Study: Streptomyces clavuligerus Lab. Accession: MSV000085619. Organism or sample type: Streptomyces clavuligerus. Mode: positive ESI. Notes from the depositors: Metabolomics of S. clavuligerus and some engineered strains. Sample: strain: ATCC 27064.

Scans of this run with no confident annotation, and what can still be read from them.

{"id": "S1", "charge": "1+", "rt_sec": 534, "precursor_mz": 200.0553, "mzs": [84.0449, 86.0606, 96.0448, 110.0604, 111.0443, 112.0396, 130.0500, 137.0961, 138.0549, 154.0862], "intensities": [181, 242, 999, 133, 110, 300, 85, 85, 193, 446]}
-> [M+H]+ of C8H9NO5; a weak lead is Clavulanic acid, O=C(O)C1C(=CCO)OC2CC(=O)N21 or something close to it. Confidence 0.65.
Candidates for C8H9NO5 [M+H]+, with the chance of each: 0.45 Clavulanic acid, O=C(O)C1C(=CCO)OC2CC(=O)N21; 0.25 2-(prop-2-ynoylamino)pentanedioic acid, C#CC(=O)NC(CCC(=O)O)C(=O)O; 0.30 none of these
Peaks: m/z 138.0549 C7H8NO2+ (CH2O3 lost); m/z 130.0500 C5H8NO3+ (C3H2O2 lost); m/z 112.0396 C5H6NO2+ (C3H4O3 lost); m/z 111.0443 C6H7O2+ (C2H3NO3 lost); m/z 110.0604 C6H8NO+ (C2H2O4 lost); m/z 96.0448 C5H6NO+; m/z 86.0606 C4H8NO+; m/z 84.0449 C4H6NO+

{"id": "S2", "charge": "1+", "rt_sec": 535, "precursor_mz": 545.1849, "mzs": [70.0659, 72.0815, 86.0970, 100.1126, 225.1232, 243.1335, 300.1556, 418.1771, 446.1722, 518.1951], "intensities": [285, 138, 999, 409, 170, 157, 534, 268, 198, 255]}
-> Likely formula C23H30N4O10 ([M+Na]+, ion C23H30N4NaO10+). This ion alone may not settle the call. Confidence 0.82.
Peaks: m/z 300.1556 C13H22N3O5+; m/z 243.1335 C11H19N2O4+; m/z 225.1232 C11H17N2O3+; m/z 100.1126 C6H14N+; m/z 86.0970 C5H12N+; m/z 72.0815 C4H10N+; m/z 70.0659 C4H8N+

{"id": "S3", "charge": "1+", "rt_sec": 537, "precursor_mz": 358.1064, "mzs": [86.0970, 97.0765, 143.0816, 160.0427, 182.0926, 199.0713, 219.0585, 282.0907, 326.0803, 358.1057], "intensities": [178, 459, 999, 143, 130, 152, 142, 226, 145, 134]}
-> Mass differences fit CH4O to 326.0803. Candidate ion formulas, none certain: C14H20N3O6S+ 0.69. If right, neutral C14H19N3O6S, [M+H]+. If C14H20N3O6S+: assigned ions: 326.0803 C13H16N3O5S+, 282.0907 C12H16N3O3S+, 219.0585 C11H11N2OS+, 199.0713 C8H11N2O4+, 182.0926 C8H12N3O2+, 160.0427 C6H10NO2S+, 143.0816 C6H11N2O2+, 97.0765 C5H9N2+, 86.0970 C5H12N+. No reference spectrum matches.

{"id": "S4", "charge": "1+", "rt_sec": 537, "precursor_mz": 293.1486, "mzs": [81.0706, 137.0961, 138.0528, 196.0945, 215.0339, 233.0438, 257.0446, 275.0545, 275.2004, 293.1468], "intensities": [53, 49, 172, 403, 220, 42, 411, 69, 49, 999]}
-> Small ions: 137.0961 C9H13O+. No formula scored well. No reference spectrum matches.

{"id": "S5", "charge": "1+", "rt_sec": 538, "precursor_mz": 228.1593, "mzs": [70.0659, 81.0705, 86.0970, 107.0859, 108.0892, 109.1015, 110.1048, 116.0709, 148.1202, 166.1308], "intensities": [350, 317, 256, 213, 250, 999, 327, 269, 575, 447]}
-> The ion is C12H22NO3+. Some main peaks are unassigned, so the spectrum may be mixed.

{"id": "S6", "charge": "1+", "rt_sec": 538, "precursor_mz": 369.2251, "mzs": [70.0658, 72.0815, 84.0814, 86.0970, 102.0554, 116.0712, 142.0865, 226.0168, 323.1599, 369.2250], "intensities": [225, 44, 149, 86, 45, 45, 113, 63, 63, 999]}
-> Small ions: 142.0865 C7H12NO2+, 116.0712 C5H10NO2+, 102.0554 C4H8NO2+, 86.0970 C5H12N+, 84.0814 C5H10N+. Often a marker: 86.0970 (leucine or isoleucine immonium), 84.0814 (lysine or pipecolate immonium); isomers are possible. No formula scored well. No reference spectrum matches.

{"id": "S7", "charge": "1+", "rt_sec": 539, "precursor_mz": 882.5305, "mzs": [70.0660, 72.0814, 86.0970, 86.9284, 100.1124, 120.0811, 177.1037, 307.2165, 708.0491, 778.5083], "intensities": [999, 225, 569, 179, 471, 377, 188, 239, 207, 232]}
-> Small ions: 120.0811 C8H10N+, 100.1124 C6H14N+, 86.0970 C5H12N+, 72.0814 C4H10N+. Often a marker: 120.0811 (phenylalanine immonium), 86.0970 (leucine or isoleucine immonium); isomers are possible. No formula scored well. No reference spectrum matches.

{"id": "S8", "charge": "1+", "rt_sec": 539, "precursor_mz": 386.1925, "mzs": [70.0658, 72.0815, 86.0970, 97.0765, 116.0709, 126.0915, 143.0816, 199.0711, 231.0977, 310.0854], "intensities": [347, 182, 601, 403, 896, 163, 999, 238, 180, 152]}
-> Small ions: 143.0816 C6H11N2O2+, 126.0915 C7H12NO+, 116.0709 C5H10NO2+, 97.0765 C5H9N2+, 86.0970 C5H12N+. Often a marker: 86.0970 (leucine or isoleucine immonium); isomers are possible. No formula scored well. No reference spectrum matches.
